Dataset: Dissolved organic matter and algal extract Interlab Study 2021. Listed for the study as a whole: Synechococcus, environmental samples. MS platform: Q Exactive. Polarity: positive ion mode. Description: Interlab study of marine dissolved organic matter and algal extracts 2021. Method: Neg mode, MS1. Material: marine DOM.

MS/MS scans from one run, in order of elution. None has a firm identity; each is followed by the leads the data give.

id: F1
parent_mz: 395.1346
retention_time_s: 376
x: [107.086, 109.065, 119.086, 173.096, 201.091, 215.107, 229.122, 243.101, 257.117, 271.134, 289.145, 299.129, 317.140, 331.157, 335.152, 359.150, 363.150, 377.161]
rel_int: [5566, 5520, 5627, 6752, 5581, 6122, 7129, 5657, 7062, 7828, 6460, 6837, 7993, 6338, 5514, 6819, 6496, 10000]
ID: Likely metal adduct ion. Confidence 0.62.

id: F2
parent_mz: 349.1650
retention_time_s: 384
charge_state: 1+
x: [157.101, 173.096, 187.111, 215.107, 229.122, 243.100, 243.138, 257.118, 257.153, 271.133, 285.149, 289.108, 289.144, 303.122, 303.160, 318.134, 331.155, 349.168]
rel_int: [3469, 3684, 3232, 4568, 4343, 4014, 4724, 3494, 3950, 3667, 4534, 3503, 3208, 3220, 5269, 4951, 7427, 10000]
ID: C19H25O6+; most likely C19H24O6 as [M+H]+. No structure assigned. Confidence 0.89.
Peaks: 349.168 C19H25O6+ (precursor) | 331.155 C19H23O5+ (H2O lost) | 303.160 C18H23O4+ (CH2O2 lost) | 289.144 C17H21O4+ (C2H4O2 lost) | 289.108 C16H17O5+ (C3H8O lost) | 285.149 C18H21O3+ (CH2O2 + H2O lost) | 271.133 C17H19O3+ (C2H6O3 lost) | 257.118 C16H17O3+ (C3H8O3 lost) | 243.138 C16H19O2+ | 229.122 C15H17O2+ | 215.107 C14H15O2+ | 187.111 C13H15O+ | 173.096 C12H13O+ | 157.101 C12H13+

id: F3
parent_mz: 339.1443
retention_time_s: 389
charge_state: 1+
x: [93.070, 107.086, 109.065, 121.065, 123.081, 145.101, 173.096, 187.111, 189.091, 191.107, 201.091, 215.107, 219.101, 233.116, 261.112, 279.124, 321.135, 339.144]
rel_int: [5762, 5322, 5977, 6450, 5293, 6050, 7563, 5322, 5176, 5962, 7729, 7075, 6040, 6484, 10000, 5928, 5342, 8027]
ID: C17H23O7+; most likely C17H22O7 as [M+H]+. No structure assigned. Confidence 0.94.
Peaks: 339.144 C17H23O7+ (precursor) | 321.135 C17H21O6+ (H2O lost) | 279.124 C15H19O5+ (C2H4O2 lost) | 215.107 C14H15O2+ | 201.091 C13H13O2+ | 191.107 C12H15O2+ | 189.091 C12H13O2+ | 187.111 C13H15O+ | 173.096 C12H13O+ | 145.101 C11H13+ | 121.065 C8H9O+ | 109.065 C7H9O+ | 107.086 C8H11+ | 93.070 C7H9+

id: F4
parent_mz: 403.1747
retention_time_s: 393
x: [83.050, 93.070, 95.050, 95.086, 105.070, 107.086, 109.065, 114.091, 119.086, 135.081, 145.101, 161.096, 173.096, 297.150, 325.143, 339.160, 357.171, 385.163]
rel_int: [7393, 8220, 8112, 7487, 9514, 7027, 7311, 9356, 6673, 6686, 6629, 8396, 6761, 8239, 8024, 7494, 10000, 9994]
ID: C22H27O7+; most likely C22H26O7 as [M+H]+. No structure assigned. Confidence 0.83.
Peaks: 357.171 C21H25O5+ (CH2O2 lost) | 339.160 C21H23O4+ (CH2O2 + H2O lost) | 297.150 C19H21O3+ | 173.096 C12H13O+ | 161.096 C11H13O+ | 145.101 C11H13+ | 135.081 C9H11O+ | 119.086 C9H11+ | 109.065 C7H9O+ | 107.086 C8H11+ | 105.070 C8H9+ | 95.086 C7H11+ | 95.050 C6H7O+ | 93.070 C7H9+ | 83.050 C5H7O+

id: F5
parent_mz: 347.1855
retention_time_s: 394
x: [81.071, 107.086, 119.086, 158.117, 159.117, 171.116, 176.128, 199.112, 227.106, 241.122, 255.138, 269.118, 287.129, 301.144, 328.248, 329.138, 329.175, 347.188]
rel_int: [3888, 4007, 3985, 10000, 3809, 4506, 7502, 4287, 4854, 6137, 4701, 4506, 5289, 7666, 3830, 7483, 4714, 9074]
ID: Ion formula C20H27O5+; adduct and structure open. Confidence 1.00.
Peaks: 347.188 C20H27O5+ (precursor) | 329.175 C20H25O4+ (H2O lost) | 301.144 C18H21O4+ (C2H6O lost) | 287.129 C17H19O4+ (C3H8O lost) | 269.118 C17H17O3+ (C3H10O2 lost) | 241.122 C16H17O2+ | 227.106 C15H15O2+ | 199.112 C14H15O+ | 159.117 C12H15+ | 119.086 C9H11+ | 107.086 C8H11+ | 81.071 C6H9+

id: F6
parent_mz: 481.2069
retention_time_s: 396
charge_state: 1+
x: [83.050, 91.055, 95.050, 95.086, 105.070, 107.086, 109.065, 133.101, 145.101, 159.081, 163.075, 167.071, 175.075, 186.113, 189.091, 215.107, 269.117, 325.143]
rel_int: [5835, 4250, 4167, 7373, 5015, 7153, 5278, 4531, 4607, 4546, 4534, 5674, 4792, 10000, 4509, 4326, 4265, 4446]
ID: C24H33O10+; most likely C24H32O10 as [M+H]+. No structure assigned. Confidence 0.97.
Peaks: 215.107 C14H15O2+ | 189.091 C12H13O2+ | 175.075 C11H11O2+ | 167.071 C9H11O3+ | 163.075 C10H11O2+ | 159.081 C11H11O+ | 145.101 C11H13+ | 109.065 C7H9O+ | 107.086 C8H11+ | 105.070 C8H9+ | 95.086 C7H11+ | 95.050 C6H7O+ | 91.055 C7H7+ | 83.050 C5H7O+

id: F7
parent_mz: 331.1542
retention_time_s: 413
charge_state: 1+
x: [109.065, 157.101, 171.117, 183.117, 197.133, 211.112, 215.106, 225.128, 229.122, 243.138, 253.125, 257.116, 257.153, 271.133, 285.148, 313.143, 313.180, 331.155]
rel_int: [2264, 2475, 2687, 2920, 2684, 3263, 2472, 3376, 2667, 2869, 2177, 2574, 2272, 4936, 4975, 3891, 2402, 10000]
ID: Ion formula C19H23O5+; adduct and structure open. Confidence 1.00.
Peaks: 331.155 C19H23O5+ (precursor) | 271.133 C17H19O3+ (C2H4O2 lost) | 229.122 C15H17O2+ | 225.128 C16H17O+ | 211.112 C15H15O+ | 197.133 C15H17+ | 183.117 C14H15+ | 171.117 C13H15+ | 157.101 C12H13+ | 109.065 C7H9O+

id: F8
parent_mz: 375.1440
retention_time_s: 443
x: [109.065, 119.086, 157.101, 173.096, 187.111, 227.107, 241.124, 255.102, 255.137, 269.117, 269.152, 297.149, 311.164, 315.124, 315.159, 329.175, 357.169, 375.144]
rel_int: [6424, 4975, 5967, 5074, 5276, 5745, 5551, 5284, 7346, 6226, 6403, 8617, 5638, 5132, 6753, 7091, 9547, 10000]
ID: C20H23O7+; most likely C20H22O7 as [M+H]+. No structure assigned. Confidence 0.84.
Peaks: 375.144 C20H23O7+ (precursor) | 315.124 C18H19O5+ (C2H4O2 lost) | 297.149 C19H21O3+ (CH2O4 lost) | 269.117 C17H17O3+ | 255.102 C16H15O3+ | 241.124 C16H17O2+ | 227.107 C15H15O2+ | 187.111 C13H15O+ | 173.096 C12H13O+ | 157.101 C12H13+ | 119.086 C9H11+ | 109.065 C7H9O+
